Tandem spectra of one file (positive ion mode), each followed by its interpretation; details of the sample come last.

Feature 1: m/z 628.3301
415.2195[100.0%] 284.1245[28.4%] 244.1659[21.9%][C11H22N3O3+] 314.1173[11.6%][C21H16NO2+] 155.0817[10.7%][C7H11N2O2+] 243.1343[9.2%] 186.1240[6.2%][C8H16N3O2+] 226.1553[6.0%][C11H20N3O2+] 104.0530[5.7%] 187.0717[4.7%]
Call: C27H46N7O10+; most likely C27H45N7O10 as [M+H]+. No structure assigned. A better scan would help confirm this. Retention 240 s.

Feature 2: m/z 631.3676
631.3690[100.0%][C29H47N10O6+ precursor] 613.3578[65.3%][C29H45N10O5+ (loss of H2O)] 330.1931[52.2%][C17H24N5O2+] 110.0714[36.1%][C5H8N3+] 156.0770[30.8%][C6H10N3O2+] 129.1024[30.3%][C6H13N2O+] 235.1193[24.5%][C11H15N4O2+] 84.0808[19.1%][C5H10N+] 244.1659[15.1%][C11H22N3O3+] 458.2882[14.5%]
Call: C29H47N10O6+; most likely C29H46N10O6 as [M+H]+. No structure assigned. Retention 238 s.
Chance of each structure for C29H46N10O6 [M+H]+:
  CC(C)CC(NC(=O)C1CCCN1C(=O)C(N)Cc1cnc[nH]1)C(=O)NC(CCCCN)C(=O)NC(Cc1cnc[nH]1)C(=O)O (in silico) (0.07)
  CCC(C)C(NC(=O)C1CCCN1C(=O)C(N)Cc1cnc[nH]1)C(=O)NC(CCCCN)C(=O)NC(Cc1cnc[nH]1)C(=O)O (in silico) (0.03)
  other (0.90)

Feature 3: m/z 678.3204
235.0826[100.0%][C10H11N4O3+] 244.1292[83.7%][C10H18N3O4+] 436.2018[74.9%] 304.1041[71.3%] 418.1913[64.7%][C14H26N8O7+•] 305.1072[54.6%][C22H13N2+] 322.1148[46.1%] 236.0859[44.4%] 435.1989[39.6%][C19H27N6O6+] 245.1325[38.2%]
Call: C29H44N9O10+; most likely C29H43N9O10 as [M+H]+. No structure assigned. Retention 238 s.

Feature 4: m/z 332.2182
86.0964[100.0%][C5H12N+] 219.1342[52.8%][C9H19N2O4+] 187.1443[50.0%][C9H19N2O2+] 215.1392[44.6%][C10H19N2O3+] 74.0601[30.4%][C3H8NO+] 142.1227[23.1%][C8H16NO+] 173.1286[10.8%][C8H17N2O2+] 118.0863[10.6%][C5H12NO2+] 72.0808[10.1%][C4H10N+] 69.0699[8.4%][C5H9+]
Call: Tentatively Ile-Thr-Val, CCC(C)C(N)C(=O)NC(C(=O)NC(C(=O)O)C(C)C)C(C)O or a related isomer (C15H29N3O5, [M+H]+). Retention 238 s.
Chance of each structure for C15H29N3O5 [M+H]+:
  Ile-Thr-Val, CCC(C)C(N)C(=O)NC(C(=O)NC(C(=O)O)C(C)C)C(C)O (0.41)
  Leu-Thr-Val, CC(C)CC(N)C(=O)NC(C(=O)NC(C(=O)O)C(C)C)C(C)O (0.07)
  other (0.52)

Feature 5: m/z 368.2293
156.0769[100.0%][C6H10N3O2+] 110.0713[48.6%][C5H8N3+] 368.2297[23.3%][C17H30N5O4+ precursor] 86.0964[21.8%][C5H12N+] 255.1454[11.8%][C11H19N4O3+] 185.1650[9.0%][C10H21N2O+] 72.0808[6.0%][C4H10N+] 237.1348[2.7%] 95.0604[2.2%] 213.1600[2.2%]
Call: C17H30N5O4+; most likely C17H29N5O4 as [M+H]+. No structure assigned. Likely class: Polypeptides. Retention 233 s.
Chance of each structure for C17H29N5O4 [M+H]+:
  CCC(C)C(N)C(=O)NC(C(=O)NC(Cc1cnc[nH]1)C(=O)O)C(C)C (0.30)
  CC(C)CC(N)C(=O)NC(C(=O)NC(Cc1cnc[nH]1)C(=O)O)C(C)C (0.03)
  other (0.67)

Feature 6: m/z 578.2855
229.1549[100.0%][C11H21N2O3+] 351.1414[89.0%] 377.1935[86.4%] 230.1583[79.9%] 350.1383[67.4%][C13H24N3O6S+] 120.0478[63.6%][C4H10NOS+] 376.1905[47.4%][C16H30N3O5S+] 515.2907[37.7%] 333.1308[26.9%] 332.1278[24.4%][C13H22N3O5S+]
Call: Tentative composition C24H44N5O9S+. Retention 234 s.

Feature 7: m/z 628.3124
416.2223[100.0%][C20H30N7OS+] 244.1658[89.2%][C11H22N3O3+] 245.1691[58.0%] 415.2192[52.8%][C18H31N4O7+] 104.0529[49.9%][C4H10NS+] 314.1172[40.6%] 315.1201[31.3%] 129.1023[25.8%][C6H13N2O+] 147.1129[24.8%][C6H15N2O2+] 84.0808[24.0%][C5H10N+]
Call: C27H46N7O8S+; most likely C27H45N7O8S as [M+H]+. No structure assigned. Retention 239 s.

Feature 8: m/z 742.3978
284.1244[100.0%] 155.0816[76.1%][C7H11N2O2+] 497.2804[73.6%][C20H41N4O10+] 285.1276[58.7%][C21H17O+] 398.2120[58.6%] 397.2086[54.8%][C18H29N4O6+] 596.3487[52.9%][C25H50N5O11+] 383.1930[50.9%][C17H27N4O6+] 384.1961[50.6%][C26H26NO2+] 469.2853[41.9%]
Call: Tentatively CCC(C)C(NC(=O)C(CCC(=O)O)NC(=O)CNC(=O)C1CCCN1C(=O)C(N)C(C)C)C(=O)NC(C(=O)NC(CCC(=O)O)C(=O)O)C(C)C or a related isomer (C33H55N7O12, [M+H]+). Retention 234 s.
Chance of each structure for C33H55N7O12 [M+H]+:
  CCC(C)C(NC(=O)C(CCC(=O)O)NC(=O)CNC(=O)C1CCCN1C(=O)C(N)C(C)C)C(=O)NC(C(=O)NC(CCC(=O)O)C(=O)O)C(C)C (0.32)
  CC(C)CC(NC(=O)C(CCC(=O)O)NC(=O)CNC(=O)C1CCCN1C(=O)C(N)C(C)C)C(=O)NC(C(=O)NC(CCC(=O)O)C(=O)O)C(C)C (in silico) (0.04)
  other (0.64)

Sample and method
Organism or sample type: Bifidobacterium longum
Acquired on: Orbitrap Fusion Lumos
Preparation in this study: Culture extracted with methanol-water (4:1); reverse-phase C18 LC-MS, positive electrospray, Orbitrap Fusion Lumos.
Extract: methanol-water (4:1)
Treatment: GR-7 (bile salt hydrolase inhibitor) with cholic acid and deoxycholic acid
Time: 8 hours
Material: culture
Method: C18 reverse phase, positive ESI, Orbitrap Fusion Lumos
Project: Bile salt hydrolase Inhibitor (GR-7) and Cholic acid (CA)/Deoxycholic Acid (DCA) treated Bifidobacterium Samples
Keywords: Bifidobacterium, Bile Acids, GR-7
